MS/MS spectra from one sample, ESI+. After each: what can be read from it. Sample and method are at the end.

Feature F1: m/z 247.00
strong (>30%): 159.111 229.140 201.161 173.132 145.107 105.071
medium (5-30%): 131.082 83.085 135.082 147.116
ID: Formula: undetermined. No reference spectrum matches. RT = 730 s

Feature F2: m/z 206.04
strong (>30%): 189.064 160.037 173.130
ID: Likely inorganic or metal-containing ion. A better scan would help confirm this. (p = 0.78). RT = 726 s

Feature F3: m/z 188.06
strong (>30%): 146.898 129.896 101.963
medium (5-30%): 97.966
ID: Likely inorganic or metal-containing ion. A better scan would help confirm this. (p = 0.78). RT = 726 s

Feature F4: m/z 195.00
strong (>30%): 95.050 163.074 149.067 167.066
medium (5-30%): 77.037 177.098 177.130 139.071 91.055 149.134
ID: Formula: undetermined. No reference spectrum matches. RT = 727 s

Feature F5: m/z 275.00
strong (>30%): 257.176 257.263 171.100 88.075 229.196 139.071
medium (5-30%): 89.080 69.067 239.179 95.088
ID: Formula: undetermined. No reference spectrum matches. RT = 728 s

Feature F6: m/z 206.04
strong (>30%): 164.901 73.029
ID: Likely inorganic or metal-containing ion. A better scan would help confirm this. (p = 0.78). RT = 728 s

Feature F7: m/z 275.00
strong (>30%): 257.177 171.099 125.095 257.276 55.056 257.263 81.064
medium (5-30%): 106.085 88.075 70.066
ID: Formula: undetermined. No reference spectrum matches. RT = 730 s

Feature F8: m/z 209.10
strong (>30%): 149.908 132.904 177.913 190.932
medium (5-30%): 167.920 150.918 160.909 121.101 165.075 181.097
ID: Likely inorganic or metal-containing ion. (p = 0.80). RT = 725 s

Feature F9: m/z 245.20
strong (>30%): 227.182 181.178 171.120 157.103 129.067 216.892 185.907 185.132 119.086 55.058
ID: Fragments with one fitting formula: 119.086 C9H11+. Formula: undetermined. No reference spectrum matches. RT = 730 s

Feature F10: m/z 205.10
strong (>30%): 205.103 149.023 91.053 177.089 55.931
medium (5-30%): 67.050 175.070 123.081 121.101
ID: Formula: undetermined. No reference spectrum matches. RT = 729 s

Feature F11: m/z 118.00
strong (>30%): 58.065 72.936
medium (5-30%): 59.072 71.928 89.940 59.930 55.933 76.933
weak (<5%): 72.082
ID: Likely inorganic or metal-containing ion. (p = 0.80). RT = 729 s

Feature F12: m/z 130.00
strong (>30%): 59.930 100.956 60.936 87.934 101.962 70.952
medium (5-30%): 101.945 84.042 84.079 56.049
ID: Likely inorganic or metal-containing ion. (p = 0.80). RT = 730 s

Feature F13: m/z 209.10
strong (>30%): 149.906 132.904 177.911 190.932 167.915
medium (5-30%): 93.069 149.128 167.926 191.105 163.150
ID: Likely inorganic or metal-containing ion. (p = 0.80). RT = 730 s

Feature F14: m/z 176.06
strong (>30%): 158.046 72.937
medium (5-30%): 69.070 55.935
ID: Likely inorganic or metal-containing ion. A better scan would help confirm this. (p = 0.78). RT = 726 s

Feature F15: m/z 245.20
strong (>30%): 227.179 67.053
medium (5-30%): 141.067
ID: Likely inorganic or metal-containing ion. A better scan would help confirm this. (p = 0.78). RT = 727 s

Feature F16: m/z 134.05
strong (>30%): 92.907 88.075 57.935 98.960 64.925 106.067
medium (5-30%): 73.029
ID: Likely inorganic or metal-containing ion. A better scan would help confirm this. (p = 0.78). RT = 729 s

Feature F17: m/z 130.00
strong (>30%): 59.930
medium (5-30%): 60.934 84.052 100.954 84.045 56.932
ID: Likely inorganic or metal-containing ion. (p = 0.80). RT = 727 s

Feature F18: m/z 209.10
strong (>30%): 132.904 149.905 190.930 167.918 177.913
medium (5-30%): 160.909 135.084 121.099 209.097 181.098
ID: Likely inorganic or metal-containing ion. (p = 0.80). RT = 727 s

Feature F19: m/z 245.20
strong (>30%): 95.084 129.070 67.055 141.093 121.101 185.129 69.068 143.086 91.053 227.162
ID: Likely inorganic or metal-containing ion. A better scan would help confirm this. (p = 0.78). RT = 725 s

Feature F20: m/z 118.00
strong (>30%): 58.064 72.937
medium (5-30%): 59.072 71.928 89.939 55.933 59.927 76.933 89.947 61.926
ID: Likely inorganic or metal-containing ion. (p = 0.80). RT = 727 s

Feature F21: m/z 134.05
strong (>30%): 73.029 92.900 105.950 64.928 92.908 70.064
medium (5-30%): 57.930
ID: Likely inorganic or metal-containing ion. (p = 0.80). RT = 726 s

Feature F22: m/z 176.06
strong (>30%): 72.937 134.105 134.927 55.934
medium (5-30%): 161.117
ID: Likely inorganic or metal-containing ion. A better scan would help confirm this. (p = 0.78). RT = 728 s

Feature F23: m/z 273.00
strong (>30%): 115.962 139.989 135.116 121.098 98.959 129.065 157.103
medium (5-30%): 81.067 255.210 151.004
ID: Formula: undetermined. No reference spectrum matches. RT = 728 s

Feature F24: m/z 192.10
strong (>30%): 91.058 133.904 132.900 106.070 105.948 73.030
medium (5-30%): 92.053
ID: Likely inorganic or metal-containing ion. A better scan would help confirm this. (p = 0.78). RT = 729 s

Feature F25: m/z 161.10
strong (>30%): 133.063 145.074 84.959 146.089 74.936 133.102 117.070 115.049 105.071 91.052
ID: Likely inorganic or metal-containing ion. A better scan would help confirm this. (p = 0.78). RT = 729 s

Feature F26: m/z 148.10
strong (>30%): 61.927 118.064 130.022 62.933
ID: Likely inorganic or metal-containing ion. A better scan would help confirm this. (p = 0.78). RT = 726 s

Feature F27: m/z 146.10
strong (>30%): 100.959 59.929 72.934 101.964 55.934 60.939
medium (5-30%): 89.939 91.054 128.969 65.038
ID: Likely inorganic or metal-containing ion. (p = 0.80). RT = 726 s

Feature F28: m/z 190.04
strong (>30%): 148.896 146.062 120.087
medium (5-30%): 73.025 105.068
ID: Likely inorganic or metal-containing ion. A better scan would help confirm this. (p = 0.78). RT = 728 s

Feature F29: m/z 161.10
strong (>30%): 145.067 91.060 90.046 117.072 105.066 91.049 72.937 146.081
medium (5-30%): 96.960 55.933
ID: Likely inorganic or metal-containing ion. A better scan would help confirm this. (p = 0.78). RT = 727 s

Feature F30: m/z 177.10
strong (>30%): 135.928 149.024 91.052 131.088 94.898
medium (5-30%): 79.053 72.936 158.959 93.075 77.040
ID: Likely inorganic or metal-containing ion. A better scan would help confirm this. (p = 0.78). RT = 729 s

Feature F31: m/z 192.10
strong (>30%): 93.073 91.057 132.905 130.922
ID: Likely inorganic or metal-containing ion. A better scan would help confirm this. (p = 0.78). RT = 726 s

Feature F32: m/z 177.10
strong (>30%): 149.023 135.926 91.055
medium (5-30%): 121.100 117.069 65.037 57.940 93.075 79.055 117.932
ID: Likely inorganic or metal-containing ion. A better scan would help confirm this. (p = 0.78). RT = 727 s

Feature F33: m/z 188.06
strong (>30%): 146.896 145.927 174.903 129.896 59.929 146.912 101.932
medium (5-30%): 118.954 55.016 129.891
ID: Likely inorganic or metal-containing ion. A better scan would help confirm this. (p = 0.78). RT = 728 s

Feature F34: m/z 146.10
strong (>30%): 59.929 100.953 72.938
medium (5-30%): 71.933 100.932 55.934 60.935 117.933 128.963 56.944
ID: Likely inorganic or metal-containing ion. (p = 0.80). RT = 729 s

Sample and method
Sample origin: Mus musculus
Mass spectrometer: ABI Sciex 5600 TripleTOF
Genotype: Ahr knockout (Ahr-/-)
Treatment: none (chow diet)
Material: serum
Run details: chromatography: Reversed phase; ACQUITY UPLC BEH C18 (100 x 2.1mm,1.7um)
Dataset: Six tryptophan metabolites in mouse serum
